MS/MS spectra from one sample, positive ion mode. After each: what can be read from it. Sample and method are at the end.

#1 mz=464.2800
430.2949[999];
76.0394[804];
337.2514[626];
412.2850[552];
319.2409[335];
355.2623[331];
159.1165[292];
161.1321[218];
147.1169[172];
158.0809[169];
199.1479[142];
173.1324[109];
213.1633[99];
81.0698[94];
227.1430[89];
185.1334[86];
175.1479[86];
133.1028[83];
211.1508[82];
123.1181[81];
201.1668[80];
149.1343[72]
Formula candidates: C26H42NO4S+ 0.29. Fragments with one fitting formula: 173.1324 C13H17+, 161.1321 C12H17+, 159.1165 C12H15+, 147.1169 C11H15+, 81.0698 C6H9+, 76.0394 C2H6NO2+. RT = 220 s

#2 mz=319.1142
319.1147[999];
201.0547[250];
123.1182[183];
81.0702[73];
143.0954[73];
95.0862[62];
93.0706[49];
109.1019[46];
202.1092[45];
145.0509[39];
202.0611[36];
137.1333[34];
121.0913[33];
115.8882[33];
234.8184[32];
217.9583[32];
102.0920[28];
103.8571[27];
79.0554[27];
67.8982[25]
Ion formula probably C15H20NaO6+. Another ion of the same compound would help confirm this. RT = 216 s

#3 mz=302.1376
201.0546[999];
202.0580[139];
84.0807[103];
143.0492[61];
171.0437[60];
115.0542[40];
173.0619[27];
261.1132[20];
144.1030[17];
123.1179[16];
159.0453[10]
Tentatively O=C(C=CC=Cc1ccc2c(c1)OCO2)N1CCC(O)CC1 or a related isomer (C17H19NO4, [M+H]+). RT = 221 s.
Annotated peaks: m/z 84.0807 C5H10N+; m/z 115.0542 C9H7+; m/z 143.0492 C10H7O+; m/z 171.0437 C11H7O2+; m/z 201.0546 C12H9O3+
Chance of each structure for C17H19NO4 [M+H]+: O=C(C=CC=Cc1ccc2c(c1)OCO2)N1CCCC(O)C1 (0.27); O=C(C=CC=Cc1ccc2c(c1)OCO2)N1CCC(O)CC1 (0.24); other (0.49)

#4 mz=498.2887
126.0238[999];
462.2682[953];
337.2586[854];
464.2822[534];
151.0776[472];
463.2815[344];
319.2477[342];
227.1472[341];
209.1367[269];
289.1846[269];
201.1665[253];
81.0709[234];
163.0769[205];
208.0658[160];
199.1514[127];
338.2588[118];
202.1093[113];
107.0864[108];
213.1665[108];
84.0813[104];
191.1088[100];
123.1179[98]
The ion is C26H44NO6S+. RT = 218 s.
Annotated peaks: m/z 84.0813 C5H10N+; m/z 107.0864 C8H11+; m/z 199.1514 C12H23S+; m/z 201.1665 C12H25S+; m/z 209.1367 C13H21S+; m/z 213.1665 C13H25S+; m/z 227.1472 C13H23OS+; m/z 289.1846 C15H29O3S+; m/z 319.2477 C17H35O5+; m/z 337.2586 C17H37O6+; m/z 338.2588 C24H34O+•; m/z 462.2682 C26H40NO4S+

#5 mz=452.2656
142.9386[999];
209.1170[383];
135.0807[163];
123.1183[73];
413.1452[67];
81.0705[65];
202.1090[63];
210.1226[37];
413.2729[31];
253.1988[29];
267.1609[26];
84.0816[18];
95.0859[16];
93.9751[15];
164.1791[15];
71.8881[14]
Ion formula probably C24H38NO7+. This scan alone may not settle the call. Much of the strong signal is not assigned to this ion. RT = 222 s

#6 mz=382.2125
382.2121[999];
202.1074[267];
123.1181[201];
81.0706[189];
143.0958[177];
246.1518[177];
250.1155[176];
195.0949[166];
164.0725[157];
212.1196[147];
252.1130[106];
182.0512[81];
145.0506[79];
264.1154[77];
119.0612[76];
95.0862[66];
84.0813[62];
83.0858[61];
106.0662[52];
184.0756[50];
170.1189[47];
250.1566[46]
Fragments with one fitting formula: 95.0862 C7H11+, 84.0813 C5H10N+, 83.0858 C6H11+, 81.0706 C6H9+. Often a marker: 84.0813 (lysine or pipecolate immonium); isomers are possible. RT = 214 s

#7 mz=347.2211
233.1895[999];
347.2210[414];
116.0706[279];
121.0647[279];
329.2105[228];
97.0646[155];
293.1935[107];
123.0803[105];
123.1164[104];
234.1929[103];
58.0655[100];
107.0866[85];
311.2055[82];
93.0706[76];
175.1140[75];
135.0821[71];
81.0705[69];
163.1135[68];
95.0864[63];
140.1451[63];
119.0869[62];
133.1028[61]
C21H31O4+; most likely C21H30O4 as [M+H]+. No structure assigned. RT = 219 s.
Annotated peaks: m/z 81.0705 C6H9+; m/z 93.0706 C7H9+; m/z 95.0864 C7H11+; m/z 97.0646 C6H9O+; m/z 121.0647 C8H9O+; m/z 123.0803 C8H11O+; m/z 123.1164 C9H15+; m/z 233.1895 C16H25O+; m/z 329.2105 C21H29O3+; m/z 347.2210 C21H31O4+ (precursor)
Chance of each structure for C21H30O4 [M+H]+: CC12CCC(=O)CC1=CCC1C2C(O)CC2(C)C(C(=O)CO)CCC12 (0.30); 21-Deoxycortisol, CC(=O)C1(O)CCC2C3CCC4=CC(=O)CCC4(C)C3C(O)CC21C (0.07); CC12CCC(=O)C=C1CCC1(C)C3CCC(C(=O)CO)C3CC(O)C21 (0.07); CC(=O)C1CCC2(O)C3CCC4=CC(=O)CCC4(C)C3C(O)CC12C (0.03); CC12CC(O)C3C(CCC4=CC(=O)CCC43C)C1CC(O)C2=CCO (0.03); other (0.50)

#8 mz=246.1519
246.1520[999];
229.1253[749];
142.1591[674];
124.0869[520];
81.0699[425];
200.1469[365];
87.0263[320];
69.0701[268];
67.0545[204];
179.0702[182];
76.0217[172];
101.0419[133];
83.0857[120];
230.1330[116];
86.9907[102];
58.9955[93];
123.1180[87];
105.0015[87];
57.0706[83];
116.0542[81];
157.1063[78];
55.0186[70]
[M+H]+ of C12H23NO2S; best candidate, uncertain: 2-octyl-1,3-thiazolidine-4-carboxylic acid, CCCCCCCCC1NC(C(=O)O)CS1. Likely class: Carboxylic acids and derivatives. RT = 221 s.
Annotated peaks: m/z 55.0186 C3H3O+; m/z 57.0706 C4H9+; m/z 58.9955 C2H3S+; m/z 67.0545 C5H7+; m/z 69.0701 C5H9+; m/z 76.0217 C2H6NS+; m/z 81.0699 C6H9+; m/z 83.0857 C6H11+; m/z 86.9907 C3H3OS+; m/z 87.0263 C4H7S+; m/z 101.0419 C5H9S+; m/z 142.1591 C9H20N+; m/z 200.1469 C11H22NS+; m/z 229.1253 C12H21O2S+; m/z 246.1520 C12H24NO2S+ (precursor)
Chance of each structure for C12H23NO2S [M+H]+: 2-octyl-1,3-thiazolidine-4-carboxylic acid, CCCCCCCCC1NC(C(=O)O)CS1 (0.66); 2-heptyl-2-methyl-1,3-thiazolidine-4-carboxylic acid, CCCCCCCC1(C)NC(C(=O)O)CS1 (0.03); other (0.31)

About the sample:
Species: Homo sapiens
Acquired on: Q Exactive
Preparation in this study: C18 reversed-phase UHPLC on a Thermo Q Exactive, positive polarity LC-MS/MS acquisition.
Material: blood plasma
Method: C18 RP-UHPLC, positive mode, Q Exactive
Project: ONR HumanStudy
Repository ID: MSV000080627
